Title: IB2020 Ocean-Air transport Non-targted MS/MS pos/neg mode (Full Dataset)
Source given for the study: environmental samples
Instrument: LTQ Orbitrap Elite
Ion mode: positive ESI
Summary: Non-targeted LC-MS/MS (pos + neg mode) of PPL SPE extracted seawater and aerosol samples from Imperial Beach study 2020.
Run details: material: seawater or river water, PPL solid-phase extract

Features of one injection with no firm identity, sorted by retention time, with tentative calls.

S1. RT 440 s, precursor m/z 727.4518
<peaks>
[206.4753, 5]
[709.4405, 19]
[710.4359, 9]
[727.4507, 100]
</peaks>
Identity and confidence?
C41H63N2O9+; most likely C41H62N2O9 as [M+H]+. No structure assigned. This scan alone may not settle the call. (p = 0.76).
Annotated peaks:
727.4507 precursor
709.4405 C41H61N2O8+ (loss of H2O)

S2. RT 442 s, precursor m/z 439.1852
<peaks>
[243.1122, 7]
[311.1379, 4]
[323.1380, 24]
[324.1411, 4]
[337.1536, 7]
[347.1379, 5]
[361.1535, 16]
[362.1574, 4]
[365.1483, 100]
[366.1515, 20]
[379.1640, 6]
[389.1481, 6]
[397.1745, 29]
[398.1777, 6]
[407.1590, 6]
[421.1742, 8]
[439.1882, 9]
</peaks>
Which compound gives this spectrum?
C24H27N2O6+; most likely C24H26N2O6 as [M+H]+. No structure assigned. (p = 0.87).
Annotated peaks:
439.1882 precursor
421.1742 C24H25N2O5+ (loss of H2O)
407.1590 C23H23N2O5+ (loss of CH4O)
397.1745 C22H25N2O5+ (loss of C2H2O)
389.1481 C23H21N2O4+ (loss of CH6O2)
379.1640 C22H23N2O4+ (loss of C2H4O2)
365.1483 C21H21N2O4+ (loss of C3H6O2)
361.1535 C22H21N2O3+ (loss of C2H6O3)
347.1379 C21H19N2O3+ (loss of C3H8O3)
337.1536 C20H21N2O3+
323.1380 C19H19N2O3+
243.1122 C14H15N2O2+

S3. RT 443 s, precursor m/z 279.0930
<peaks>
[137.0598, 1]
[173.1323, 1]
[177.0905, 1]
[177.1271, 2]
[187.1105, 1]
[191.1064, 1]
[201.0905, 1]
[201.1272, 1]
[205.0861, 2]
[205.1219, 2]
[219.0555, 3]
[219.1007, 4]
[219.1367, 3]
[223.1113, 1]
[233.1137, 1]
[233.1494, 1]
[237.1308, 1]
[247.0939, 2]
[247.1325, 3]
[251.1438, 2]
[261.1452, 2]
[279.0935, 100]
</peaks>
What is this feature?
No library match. No formula scored well.

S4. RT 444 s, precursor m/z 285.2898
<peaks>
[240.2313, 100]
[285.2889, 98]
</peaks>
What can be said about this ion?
Tentatively N-[3-(Dimethylamino)propyl]dodecanamide, CCCCCCCCCCCC(=O)NCCCN(C)C or a related isomer (C17H36N2O, [M+H]+). (p = 0.66).
Chance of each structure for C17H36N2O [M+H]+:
N-[3-(Dimethylamino)propyl]dodecanamide, CCCCCCCCCCCC(=O)NCCCN(C)C: 0.66
not listed: 0.34
Annotated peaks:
285.2889 precursor
240.2313 C15H30NO+ (loss of C2H7N)

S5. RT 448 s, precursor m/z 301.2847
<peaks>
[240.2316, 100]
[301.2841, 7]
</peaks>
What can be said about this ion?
C17H37N2O2+; most likely C17H36N2O2 as [M+H]+. No structure assigned. (p = 0.86).
Chance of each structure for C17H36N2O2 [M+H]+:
lauramidopropyl dimethylamine oxide, CCCCCCCCCCCC(=O)NCCC[N+](C)(C)[O-]: 0.49
not listed: 0.51
Annotated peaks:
301.2841 precursor
240.2316 C15H30NO+ (loss of C2H7NO)

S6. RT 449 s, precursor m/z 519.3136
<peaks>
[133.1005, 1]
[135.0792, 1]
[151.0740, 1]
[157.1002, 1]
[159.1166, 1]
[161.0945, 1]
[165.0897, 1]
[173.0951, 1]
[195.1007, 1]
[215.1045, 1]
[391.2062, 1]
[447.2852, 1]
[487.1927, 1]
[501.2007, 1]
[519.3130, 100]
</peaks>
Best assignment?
C24H48NaO10+; most likely C24H48O10 as [M+Na]+. No structure assigned. Another ion of the same compound would help confirm this. (p = 0.84).
Annotated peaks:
519.3130 precursor
195.1007 C11H15O3+
173.0951 C12H13O+
165.0897 C10H13O2+
161.0945 C11H13O+
159.1166 C12H15+
157.1002 C12H13+
151.0740 C9H11O2+
135.0792 C9H11O+
133.1005 C10H13+

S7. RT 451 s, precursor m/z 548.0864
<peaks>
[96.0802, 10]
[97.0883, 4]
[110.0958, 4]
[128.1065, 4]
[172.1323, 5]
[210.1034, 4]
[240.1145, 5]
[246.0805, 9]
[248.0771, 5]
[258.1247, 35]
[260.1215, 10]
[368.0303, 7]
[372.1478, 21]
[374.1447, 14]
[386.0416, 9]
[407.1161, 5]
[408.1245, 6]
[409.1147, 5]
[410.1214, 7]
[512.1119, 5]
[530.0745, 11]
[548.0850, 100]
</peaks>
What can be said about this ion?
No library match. No formula scored well. Mass differences fit H2O to 530.0745. Small ions: 172.1323 C9H18NO2+, 128.1065 C7H14NO+, 110.0958 C7H12N+, 96.0802 C6H10N+.

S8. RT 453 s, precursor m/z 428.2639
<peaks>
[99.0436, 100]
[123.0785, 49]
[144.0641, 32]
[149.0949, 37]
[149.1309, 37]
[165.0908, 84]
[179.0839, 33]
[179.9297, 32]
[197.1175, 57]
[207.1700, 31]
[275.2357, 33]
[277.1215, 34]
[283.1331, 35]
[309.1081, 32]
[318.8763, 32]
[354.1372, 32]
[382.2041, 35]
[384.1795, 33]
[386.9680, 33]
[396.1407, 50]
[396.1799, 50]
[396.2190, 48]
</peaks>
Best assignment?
Tentative composition C22H38NO7+.
